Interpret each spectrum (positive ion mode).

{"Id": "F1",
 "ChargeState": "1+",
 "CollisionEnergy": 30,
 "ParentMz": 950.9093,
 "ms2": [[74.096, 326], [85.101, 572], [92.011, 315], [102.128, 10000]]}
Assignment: Ion formula probably C60H120NO6+. Confidence 0.69. Elutes at 27.5 min.
Peak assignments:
  85.101: C6H13+

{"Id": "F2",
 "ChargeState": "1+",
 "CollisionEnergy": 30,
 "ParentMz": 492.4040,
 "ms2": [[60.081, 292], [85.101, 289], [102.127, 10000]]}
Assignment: Ion formula probably C30H54NO4+. Confidence 0.81. Elutes at 27.5 min.

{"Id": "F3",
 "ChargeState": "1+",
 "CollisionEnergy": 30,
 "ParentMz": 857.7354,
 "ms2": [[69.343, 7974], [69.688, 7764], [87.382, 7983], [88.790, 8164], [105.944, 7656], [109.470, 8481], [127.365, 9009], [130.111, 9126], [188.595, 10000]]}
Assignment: Composition C53H102KO5+; not identified further. Another ion of the same compound would help confirm this. Much of the strong signal is not assigned to this ion. Elutes at 27.5 min.

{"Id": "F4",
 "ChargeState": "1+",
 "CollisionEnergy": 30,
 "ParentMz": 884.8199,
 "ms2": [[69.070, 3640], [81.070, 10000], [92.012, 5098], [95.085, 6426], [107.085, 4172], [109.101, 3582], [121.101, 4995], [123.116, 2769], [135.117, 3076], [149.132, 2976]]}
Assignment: Small ions: 149.132 C11H17+, 135.117 C10H15+, 123.116 C9H15+, 121.101 C9H13+, 109.101 C8H13+, 107.085 C8H11+, 95.085 C7H11+, 81.070 C6H9+, 69.070 C5H9+. Elutes at 27.6 min.

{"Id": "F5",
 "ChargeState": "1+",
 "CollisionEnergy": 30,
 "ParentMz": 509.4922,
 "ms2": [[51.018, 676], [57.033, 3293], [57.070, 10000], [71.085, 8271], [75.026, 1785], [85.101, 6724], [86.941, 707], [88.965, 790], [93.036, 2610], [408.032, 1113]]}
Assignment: Ion formula probably C33H65O3+. Confidence 0.80. Elutes at 27.6 min.
Peak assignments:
  85.101: C6H13+
  71.085: C5H11+
  57.070: C4H9+
  57.033: C3H5O+

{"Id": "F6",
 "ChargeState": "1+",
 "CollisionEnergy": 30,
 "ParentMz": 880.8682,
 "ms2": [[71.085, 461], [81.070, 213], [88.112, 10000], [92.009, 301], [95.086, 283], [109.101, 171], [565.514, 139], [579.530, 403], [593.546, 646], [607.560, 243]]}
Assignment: Ion formula probably C56H114NO5+. Confidence 0.65. Elutes at 27.6 min.
Peak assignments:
  71.085: C5H11+

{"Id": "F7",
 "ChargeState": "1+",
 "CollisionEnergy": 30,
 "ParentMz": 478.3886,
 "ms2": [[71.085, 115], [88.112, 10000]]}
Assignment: Ion formula probably C29H52NO4+. Confidence 0.81. Elutes at 27.6 min.
Peak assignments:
  88.112: C5H14N+

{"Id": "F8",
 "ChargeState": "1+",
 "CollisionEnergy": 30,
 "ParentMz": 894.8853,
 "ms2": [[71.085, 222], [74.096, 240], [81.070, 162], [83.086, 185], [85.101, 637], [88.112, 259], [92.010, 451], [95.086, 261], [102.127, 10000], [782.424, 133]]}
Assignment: Small ions: 102.127 C6H16N+, 85.101 C6H13+. Elutes at 27.6 min.

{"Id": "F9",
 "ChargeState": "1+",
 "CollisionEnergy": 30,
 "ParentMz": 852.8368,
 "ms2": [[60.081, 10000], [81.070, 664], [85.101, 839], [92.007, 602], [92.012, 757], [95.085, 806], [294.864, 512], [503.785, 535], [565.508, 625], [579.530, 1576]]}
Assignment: Ion formula probably C54H110NO5+. This scan alone may not settle the call. Confidence 0.71. Elutes at 27.6 min.
Peak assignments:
  95.085: C7H11+
  85.101: C6H13+
  81.070: C6H9+

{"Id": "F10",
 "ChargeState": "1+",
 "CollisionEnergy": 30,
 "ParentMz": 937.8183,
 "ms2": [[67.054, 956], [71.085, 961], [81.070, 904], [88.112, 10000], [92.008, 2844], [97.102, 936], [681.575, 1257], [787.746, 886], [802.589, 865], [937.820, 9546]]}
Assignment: Composition C59H110NaO6+; not identified further. Another ion of the same compound would help confirm this. Elutes at 27.6 min.

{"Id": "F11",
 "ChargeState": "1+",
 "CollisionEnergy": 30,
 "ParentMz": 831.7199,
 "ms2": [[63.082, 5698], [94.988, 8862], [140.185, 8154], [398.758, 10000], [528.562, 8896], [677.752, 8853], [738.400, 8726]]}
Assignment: Ion formula probably C51H100KO5+. Another ion of the same compound would help confirm this. Much of the strong signal is not assigned to this ion. Elutes at 27.6 min.

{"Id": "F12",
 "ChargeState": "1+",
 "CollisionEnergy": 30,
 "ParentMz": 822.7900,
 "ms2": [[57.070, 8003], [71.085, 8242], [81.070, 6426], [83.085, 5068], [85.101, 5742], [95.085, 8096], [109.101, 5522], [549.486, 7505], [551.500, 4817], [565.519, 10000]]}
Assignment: Ion formula probably C52H104NO5+. Confidence 0.52. Elutes at 27.6 min.
Peak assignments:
  565.519: C36H69O4+
  551.500: C35H67O4+
  109.101: C8H13+
  95.085: C7H11+
  85.101: C6H13+
  83.085: C6H11+
  81.070: C6H9+
  71.085: C5H11+
  57.070: C4H9+

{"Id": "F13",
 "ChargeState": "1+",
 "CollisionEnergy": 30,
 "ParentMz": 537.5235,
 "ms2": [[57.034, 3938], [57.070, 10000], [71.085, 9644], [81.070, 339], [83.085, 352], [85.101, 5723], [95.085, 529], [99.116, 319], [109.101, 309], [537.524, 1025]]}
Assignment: Ion formula probably C35H69O3+. Confidence 0.60. Elutes at 27.7 min.
Peak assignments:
  537.524: C35H69O3+ precursor
  95.085: C7H11+
  85.101: C6H13+
  71.085: C5H11+
  57.070: C4H9+
  57.034: C3H5O+

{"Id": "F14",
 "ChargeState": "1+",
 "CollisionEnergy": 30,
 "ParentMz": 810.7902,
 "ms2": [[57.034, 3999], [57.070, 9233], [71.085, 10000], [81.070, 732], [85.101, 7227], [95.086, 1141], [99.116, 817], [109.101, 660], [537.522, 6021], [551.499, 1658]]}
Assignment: Likely formula C51H100O5 ([M+NH4]+, ion C51H104NO5+). Confidence 0.89. Elutes at 27.7 min.
Peak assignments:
  537.522: C35H69O3+
  109.101: C8H13+
  99.116: C7H15+
  95.086: C7H11+
  85.101: C6H13+
  81.070: C6H9+
  71.085: C5H11+
  57.070: C4H9+
  57.034: C3H5O+

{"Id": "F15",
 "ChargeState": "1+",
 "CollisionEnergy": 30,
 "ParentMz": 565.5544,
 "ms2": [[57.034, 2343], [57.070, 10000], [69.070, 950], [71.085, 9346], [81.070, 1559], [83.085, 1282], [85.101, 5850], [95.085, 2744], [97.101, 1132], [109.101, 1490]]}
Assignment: Candidate ion formulas, none certain: C37H73O3+ (87% of fragment height). Top candidate: [M+H]+ of C37H72O3. Under C37H73O3+: assigned ions: 109.101 C8H13+, 97.101 C7H13+, 95.085 C7H11+, 85.101 C6H13+, 83.085 C6H11+, 81.070 C6H9+, 71.085 C5H11+, 69.070 C5H9+, 57.070 C4H9+, 57.034 C3H5O+. Elutes at 27.7 min.

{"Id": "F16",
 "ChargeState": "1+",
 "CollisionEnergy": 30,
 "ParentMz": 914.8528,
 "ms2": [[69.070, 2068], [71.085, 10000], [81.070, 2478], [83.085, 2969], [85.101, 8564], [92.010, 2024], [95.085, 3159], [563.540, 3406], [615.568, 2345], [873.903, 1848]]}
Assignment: Ion formula probably C59H112NO5+. Elutes at 27.7 min.
Peak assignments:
  615.568: C41H75O3+
  563.540: C37H71O3+
  95.085: C7H11+
  85.101: C6H13+
  83.085: C6H11+
  81.070: C6H9+
  71.085: C5H11+
  69.070: C5H9+

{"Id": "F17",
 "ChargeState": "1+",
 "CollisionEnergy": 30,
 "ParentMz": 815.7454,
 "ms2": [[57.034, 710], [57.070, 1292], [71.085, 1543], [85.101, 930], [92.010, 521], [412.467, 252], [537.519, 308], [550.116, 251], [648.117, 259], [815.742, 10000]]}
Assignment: Ion formula probably C51H100NaO5+. Elutes at 27.7 min.
Peak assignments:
  815.742: C51H100NaO5+ precursor
  85.101: C6H13+
  71.085: C5H11+
  57.070: C4H9+
  57.034: C3H5O+

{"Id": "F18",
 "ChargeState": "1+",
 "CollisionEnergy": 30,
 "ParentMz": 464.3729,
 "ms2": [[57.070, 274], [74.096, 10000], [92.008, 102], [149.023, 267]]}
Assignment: Ion formula probably C28H50NO4+. Confidence 0.78. Elutes at 27.7 min.
Peak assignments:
  74.096: C4H12N+

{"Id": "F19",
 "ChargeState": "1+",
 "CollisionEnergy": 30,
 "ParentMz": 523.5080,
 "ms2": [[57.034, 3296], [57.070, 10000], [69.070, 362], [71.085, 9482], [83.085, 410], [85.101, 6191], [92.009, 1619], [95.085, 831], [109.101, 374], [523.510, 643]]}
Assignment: Ion formula probably C34H67O3+. Confidence 0.62. Elutes at 27.7 min.
Peak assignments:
  523.510: C34H67O3+ precursor
  95.085: C7H11+
  85.101: C6H13+
  83.085: C6H11+
  71.085: C5H11+
  57.070: C4H9+
  57.034: C3H5O+

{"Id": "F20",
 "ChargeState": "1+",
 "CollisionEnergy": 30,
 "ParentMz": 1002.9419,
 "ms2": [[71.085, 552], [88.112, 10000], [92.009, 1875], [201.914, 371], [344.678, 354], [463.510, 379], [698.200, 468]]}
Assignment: Ion formula probably C64H124NO6+. Confidence 0.74. Elutes at 27.7 min.
Peak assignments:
  71.085: C5H11+

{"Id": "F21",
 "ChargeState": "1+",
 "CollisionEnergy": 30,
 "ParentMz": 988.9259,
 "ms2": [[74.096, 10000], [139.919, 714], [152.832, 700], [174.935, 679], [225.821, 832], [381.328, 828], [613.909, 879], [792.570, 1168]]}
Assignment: Ion formula probably C63H122NO6+. Likely class: Glycerolipids. Confidence 0.80. Elutes at 27.7 min.

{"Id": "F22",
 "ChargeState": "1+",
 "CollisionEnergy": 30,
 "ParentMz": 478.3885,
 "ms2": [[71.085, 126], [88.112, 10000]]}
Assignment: Ion formula probably C29H52NO4+. Confidence 0.81. Elutes at 27.7 min.
Peak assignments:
  88.112: C5H14N+

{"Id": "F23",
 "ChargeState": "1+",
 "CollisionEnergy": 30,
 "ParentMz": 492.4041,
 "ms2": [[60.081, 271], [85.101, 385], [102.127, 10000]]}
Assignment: Ion formula probably C30H54NO4+. Confidence 0.81. Elutes at 27.7 min.

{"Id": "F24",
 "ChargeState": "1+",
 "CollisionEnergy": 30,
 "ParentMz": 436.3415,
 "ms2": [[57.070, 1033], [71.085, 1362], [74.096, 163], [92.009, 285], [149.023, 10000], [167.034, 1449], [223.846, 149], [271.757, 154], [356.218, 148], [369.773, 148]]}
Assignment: Likely formula C26H42O4 ([M+NH4]+, ion C26H46NO4+). Likely class: Benzene and substituted derivatives. Confidence 0.92. Elutes at 27.8 min.
Peak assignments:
  167.034: C8H7O4+
  149.023: C8H5O3+
  71.085: C5H11+
  57.070: C4H9+
Candidates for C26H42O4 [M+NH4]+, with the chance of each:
  Dinonyl phthalate, CCCCCCCCCOC(=O)c1ccccc1C(=O)OCCCCCCCCC (0.11)
  Octyl decyl phthalate, CCCCCCCCCCOC(=O)c1ccccc1C(=O)OCCCCCCCC (0.05)
  1-O-heptyl 2-O-undecyl benzene-1,2-dicarboxylate, CCCCCCCCCCCOC(=O)c1ccccc1C(=O)OCCCCCCC (0.04)
  bis(2-ethylheptyl) benzene-1,2-dicarboxylate, CCCCCC(CC)COC(=O)c1ccccc1C(=O)OCC(CC)CCCCC (0.03)
  something else (0.77)

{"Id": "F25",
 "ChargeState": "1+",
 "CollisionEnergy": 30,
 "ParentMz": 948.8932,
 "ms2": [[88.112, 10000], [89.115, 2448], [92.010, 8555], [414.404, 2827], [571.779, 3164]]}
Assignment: Ion formula probably C60H118NO6+. Confidence 0.81. Elutes at 27.8 min.

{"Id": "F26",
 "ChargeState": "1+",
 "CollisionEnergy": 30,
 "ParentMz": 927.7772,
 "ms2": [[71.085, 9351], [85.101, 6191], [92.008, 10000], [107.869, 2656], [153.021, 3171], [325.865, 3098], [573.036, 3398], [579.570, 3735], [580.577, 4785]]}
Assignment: Composition C57H108KO6+; not identified further. Another ion of the same compound would help confirm this. Confidence 0.98. Elutes at 27.8 min.
Peak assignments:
  579.570: C38H75O3+
  85.101: C6H13+
  71.085: C5H11+

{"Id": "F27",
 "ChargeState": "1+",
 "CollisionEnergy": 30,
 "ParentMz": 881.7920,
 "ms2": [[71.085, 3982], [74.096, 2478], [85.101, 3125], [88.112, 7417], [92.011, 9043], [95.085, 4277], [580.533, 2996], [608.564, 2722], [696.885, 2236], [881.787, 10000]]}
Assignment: Ion formula probably C56H106NaO5+. Another ion of the same compound would help confirm this. Elutes at 27.8 min.

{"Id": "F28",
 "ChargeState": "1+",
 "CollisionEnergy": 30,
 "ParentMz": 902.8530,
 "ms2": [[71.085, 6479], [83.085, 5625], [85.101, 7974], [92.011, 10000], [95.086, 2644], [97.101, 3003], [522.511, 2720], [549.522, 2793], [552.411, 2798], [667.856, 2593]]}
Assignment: Ion formula probably C58H112NO5+. Confidence 0.51. Elutes at 27.8 min.
Peak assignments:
  549.522: C36H69O3+
  97.101: C7H13+
  95.086: C7H11+
  85.101: C6H13+
  83.085: C6H11+
  71.085: C5H11+
Candidates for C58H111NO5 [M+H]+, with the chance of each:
  CCCCCCCCCCCCCCCCCC(=O)OCC1(COC(=O)CCCCCCCCCCCCCCCCC)COC(CCCCCCCCCCCCCCCCC)=N1 (0.30)
  something else (0.70)

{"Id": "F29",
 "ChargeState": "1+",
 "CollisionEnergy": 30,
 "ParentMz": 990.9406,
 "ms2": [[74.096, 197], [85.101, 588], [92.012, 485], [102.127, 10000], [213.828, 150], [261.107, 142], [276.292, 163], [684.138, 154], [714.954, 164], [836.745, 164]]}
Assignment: Ion formula probably C63H124NO6+. Confidence 0.83. Elutes at 27.8 min.
Peak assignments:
  85.101: C6H13+

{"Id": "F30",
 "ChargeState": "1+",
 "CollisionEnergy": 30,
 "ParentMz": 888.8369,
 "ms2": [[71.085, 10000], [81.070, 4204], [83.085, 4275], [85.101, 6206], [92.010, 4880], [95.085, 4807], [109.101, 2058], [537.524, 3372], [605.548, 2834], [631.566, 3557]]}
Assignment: Ion formula probably C57H110NO5+. Elutes at 27.8 min.
Peak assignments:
  631.566: C41H75O4+
  605.548: C39H73O4+
  537.524: C35H69O3+
  109.101: C8H13+
  95.085: C7H11+
  85.101: C6H13+
  83.085: C6H11+
  81.070: C6H9+
  71.085: C5H11+

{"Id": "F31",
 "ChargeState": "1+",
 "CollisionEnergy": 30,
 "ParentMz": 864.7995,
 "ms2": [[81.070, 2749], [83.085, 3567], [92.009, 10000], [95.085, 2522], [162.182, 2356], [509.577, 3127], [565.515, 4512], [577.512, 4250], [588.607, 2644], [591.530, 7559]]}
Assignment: Composition C54H106NO6+; not identified further. Elutes at 27.8 min.

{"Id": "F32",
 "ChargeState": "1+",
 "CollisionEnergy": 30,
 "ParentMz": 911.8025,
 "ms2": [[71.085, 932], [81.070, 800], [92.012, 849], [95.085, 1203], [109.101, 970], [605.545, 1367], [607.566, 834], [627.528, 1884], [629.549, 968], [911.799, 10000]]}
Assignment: Ion formula probably C57H108NaO6+. Confidence 0.59. Elutes at 27.8 min.
Peak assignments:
  911.799: C57H108NaO6+ precursor
  629.549: C41H73O4+
  607.566: C39H75O4+
  605.545: C37H74NaO4+
  109.101: C8H13+
  95.085: C7H11+
  81.070: C6H9+
  71.085: C5H11+

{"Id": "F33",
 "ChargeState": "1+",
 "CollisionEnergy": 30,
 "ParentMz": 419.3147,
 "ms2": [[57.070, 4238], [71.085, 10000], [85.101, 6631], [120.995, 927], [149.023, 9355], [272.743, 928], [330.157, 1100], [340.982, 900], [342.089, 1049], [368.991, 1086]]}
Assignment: Likely formula C26H42O4 ([M+H]+, ion C26H43O4+). Confidence 0.95. Elutes at 27.8 min.
Peak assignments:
  149.023: C8H5O3+
  85.101: C6H13+
  71.085: C5H11+
  57.070: C4H9+
Candidates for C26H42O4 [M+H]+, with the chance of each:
  Diisononyl phthalate, CC(C)CCCCCCOC(=O)c1ccccc1C(=O)OCCCCCCC(C)C (0.30)
  Bis(3,5,5-trimethylhexyl) phthalate, CC(CCOC(=O)c1ccccc1C(=O)OCCC(C)CC(C)(C)C)CC(C)(C)C (0.05)
  bis(2,4-dimethylheptyl) benzene-1,2-dicarboxylate, CCCC(C)CC(C)COC(=O)c1ccccc1C(=O)OCC(C)CC(C)CCC (0.03)
  something else (0.62)

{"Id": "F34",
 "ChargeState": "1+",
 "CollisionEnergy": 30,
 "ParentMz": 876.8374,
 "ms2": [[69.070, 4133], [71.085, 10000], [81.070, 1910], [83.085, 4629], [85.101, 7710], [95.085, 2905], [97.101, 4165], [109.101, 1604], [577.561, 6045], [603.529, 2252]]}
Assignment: Ion formula probably C56H110NO5+. Confidence 0.59. Elutes at 27.8 min.
Peak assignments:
  109.101: C8H13+
  97.101: C7H13+
  95.085: C7H11+
  85.101: C6H13+
  83.085: C6H11+
  81.070: C6H9+
  71.085: C5H11+
  69.070: C5H9+

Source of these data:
Organism or sample type: Mus musculus
Acquired on: Thermo Q Exactive Orbitrap
Material: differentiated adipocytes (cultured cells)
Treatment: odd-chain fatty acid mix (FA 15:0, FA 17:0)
Strain: 3T3-L1
Time: 96 h
Dose: 100 uM
Genotype: wild type
Study: Quantifying acyl-chain diversity in isobaric compound lipids containing monomethyl branched-chain fatty acids
